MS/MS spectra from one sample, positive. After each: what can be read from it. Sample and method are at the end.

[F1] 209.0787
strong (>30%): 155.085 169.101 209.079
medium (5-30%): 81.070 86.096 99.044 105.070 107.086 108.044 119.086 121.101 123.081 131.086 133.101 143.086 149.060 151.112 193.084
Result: Low-mass fragments fit 123.081 C8H11O+, 107.086 C8H11+, 99.044 C5H7O2+, 81.070 C6H9+. No formula scored well. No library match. RT = 2.4 min

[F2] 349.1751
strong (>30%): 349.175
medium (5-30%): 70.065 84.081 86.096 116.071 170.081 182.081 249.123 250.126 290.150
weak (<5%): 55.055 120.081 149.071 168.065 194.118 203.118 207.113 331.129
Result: Neutral losses: C6H10O4 to 203.118. Best ion formula, uncertain: C18H25N2O5+. RT = 2.5 min

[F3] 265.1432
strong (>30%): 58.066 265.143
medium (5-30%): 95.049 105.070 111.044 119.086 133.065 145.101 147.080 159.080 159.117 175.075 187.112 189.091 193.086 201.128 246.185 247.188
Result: Ion C15H21O4+, likely [M+H]+ of C15H20O4; structure open. Some main peaks are unassigned, so the spectrum may be mixed. RT = 2.5 min
